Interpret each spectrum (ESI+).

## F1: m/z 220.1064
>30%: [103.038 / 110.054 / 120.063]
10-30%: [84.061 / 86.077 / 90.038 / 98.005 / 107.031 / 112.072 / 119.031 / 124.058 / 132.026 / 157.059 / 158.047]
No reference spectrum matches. No confident formula. tR 84 s.

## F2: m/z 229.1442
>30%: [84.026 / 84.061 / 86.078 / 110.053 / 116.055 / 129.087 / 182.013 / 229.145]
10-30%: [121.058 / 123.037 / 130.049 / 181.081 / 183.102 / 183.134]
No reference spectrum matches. No confident formula. Precursor loses C2H6O to 183.102. tR 82 s.

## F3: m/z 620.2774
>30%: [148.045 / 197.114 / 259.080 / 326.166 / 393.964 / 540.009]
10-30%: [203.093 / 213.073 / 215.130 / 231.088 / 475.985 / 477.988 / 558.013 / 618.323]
Ion formula C25H42N5O13+; adduct and structure open. A better scan would help confirm this. Some main peaks are unassigned, so the spectrum may be mixed. tR 91 s.

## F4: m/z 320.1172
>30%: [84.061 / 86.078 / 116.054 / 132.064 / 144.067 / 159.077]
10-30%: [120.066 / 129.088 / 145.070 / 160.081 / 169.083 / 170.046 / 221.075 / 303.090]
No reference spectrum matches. No confident formula. Precursor loses NH3 to 303.090. Fragments with one fitting formula: 120.066 C4H10NO3+. tR 97 s.

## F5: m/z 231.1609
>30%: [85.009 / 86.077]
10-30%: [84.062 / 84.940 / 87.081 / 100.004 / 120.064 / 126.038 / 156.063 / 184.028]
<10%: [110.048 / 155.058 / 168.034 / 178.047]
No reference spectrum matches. No confident formula. tR 92 s.

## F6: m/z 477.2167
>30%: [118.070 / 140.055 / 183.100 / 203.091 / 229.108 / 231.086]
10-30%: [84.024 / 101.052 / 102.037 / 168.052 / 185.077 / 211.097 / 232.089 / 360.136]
Tentative composition C19H33N4O10+. A better scan would help confirm this. Estimated probability 0.69. tR 88 s.
Peak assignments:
- 231.086 = C10H15O6+
- 203.091 = C9H15O5+
- 185.077 = C4H13N2O6+
- 140.055 = C3H10NO5+

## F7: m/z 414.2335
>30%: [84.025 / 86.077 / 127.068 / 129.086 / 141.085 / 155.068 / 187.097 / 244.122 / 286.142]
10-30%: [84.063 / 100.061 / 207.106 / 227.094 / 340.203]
Tentative composition C18H32N5O6+. A better scan would help confirm this. tR 101 s.

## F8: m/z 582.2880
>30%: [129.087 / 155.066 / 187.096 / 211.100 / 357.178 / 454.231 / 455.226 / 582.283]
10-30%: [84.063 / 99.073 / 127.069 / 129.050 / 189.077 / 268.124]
Tentative composition C25H40N7O9+. A better scan would help confirm this. Estimated probability 0.64. tR 96 s.
Peak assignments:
- 582.283 = precursor
- 454.231 = C20H32N5O7+
- 268.124 = C7H18N5O6+
- 211.100 = C14H13NO+•
- 189.077 = C9H9N4O+
- 187.096 = C9H15O4+
- 155.066 = C3H11N2O5+

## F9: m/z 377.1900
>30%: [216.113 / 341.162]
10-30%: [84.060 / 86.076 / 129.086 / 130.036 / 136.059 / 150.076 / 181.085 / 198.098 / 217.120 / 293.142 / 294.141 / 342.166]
Tentative composition C16H29N2O8+. A better scan would help confirm this. tR 95 s.

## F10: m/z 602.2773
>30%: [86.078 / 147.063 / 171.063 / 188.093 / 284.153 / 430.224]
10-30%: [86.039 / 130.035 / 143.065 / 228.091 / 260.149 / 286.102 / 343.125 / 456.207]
C24H40N7O11+; most likely C24H39N7O11 as [M+H]+. No structure assigned. Likely class: Carboxylic acids and derivatives. A better scan would help confirm this. Estimated probability 0.88. tR 92 s.
Peak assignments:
- 430.224 = C13H32N7O9+
- 284.153 = C17H20N2O2+•

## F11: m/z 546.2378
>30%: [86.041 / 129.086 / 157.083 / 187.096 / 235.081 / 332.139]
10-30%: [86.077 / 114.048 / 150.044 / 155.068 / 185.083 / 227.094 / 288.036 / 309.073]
Tentative composition C22H36N5O11+. A better scan would help confirm this. Estimated probability 0.68. tR 94 s.
Peak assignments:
- 332.139 = C17H20N2O5+•
- 309.073 = C13H13N2O7+
- 235.081 = C9H15O7+
- 227.094 = C12H11N4O+
- 187.096 = C9H15O4+
- 185.083 = C10H9N4+
- 155.068 = C6H9N3O2+•

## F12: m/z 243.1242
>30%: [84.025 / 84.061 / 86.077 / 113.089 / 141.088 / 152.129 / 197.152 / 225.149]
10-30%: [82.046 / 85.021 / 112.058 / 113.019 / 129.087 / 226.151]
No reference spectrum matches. No confident formula. tR 85 s.

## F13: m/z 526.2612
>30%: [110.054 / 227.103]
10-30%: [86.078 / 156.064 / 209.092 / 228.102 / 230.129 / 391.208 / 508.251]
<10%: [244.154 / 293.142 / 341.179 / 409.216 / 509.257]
Ion formula C22H36N7O8+; adduct and structure open. Likely class: Polypeptides. A better scan would help confirm this. Estimated probability 0.93. tR 88 s.
Peak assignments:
- 508.251 = C22H34N7O7+ loss of H2O
- 341.179 = C10H25N6O7+
- 244.154 = C12H22NO4+
- 230.129 = C13H16N3O+
- 228.102 = C14H14NO2+
- 209.092 = C10H13N2O3+
- 156.064 = C5H8N4O2+•

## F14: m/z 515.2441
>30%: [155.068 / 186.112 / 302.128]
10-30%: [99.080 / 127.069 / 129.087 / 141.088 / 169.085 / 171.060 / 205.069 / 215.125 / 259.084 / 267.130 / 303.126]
C21H35N6O9+; most likely C21H34N6O9 as [M+H]+. No structure assigned. A better scan would help confirm this. Estimated probability 0.78. tR 101 s.
Peak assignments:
- 303.126 = C6H19N6O8+
- 267.130 = C8H19N4O6+
- 215.125 = C7H15N6O2+
- 186.112 = C9H16NO3+
- 169.085 = C9H13O3+
- 99.080 = C6H11O+

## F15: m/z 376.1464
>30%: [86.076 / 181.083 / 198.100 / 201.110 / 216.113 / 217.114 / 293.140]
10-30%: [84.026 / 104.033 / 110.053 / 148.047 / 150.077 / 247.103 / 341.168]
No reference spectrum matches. No confident formula. Precursor loses C5H7NO3 to 247.103. Fragments with one fitting formula: 104.033 C3H6NO3+. tR 82 s.

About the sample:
Mass spectrometer: maXis
Preparation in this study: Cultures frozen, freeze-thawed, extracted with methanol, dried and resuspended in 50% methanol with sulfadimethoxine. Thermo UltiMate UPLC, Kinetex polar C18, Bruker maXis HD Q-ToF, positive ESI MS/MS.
Time: 72 h anaerobic incubation
Method: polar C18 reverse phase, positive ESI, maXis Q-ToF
Extract: methanol
Strain: Lactobacillus jensenii EX849587VC03
Run type: medium control
Medium: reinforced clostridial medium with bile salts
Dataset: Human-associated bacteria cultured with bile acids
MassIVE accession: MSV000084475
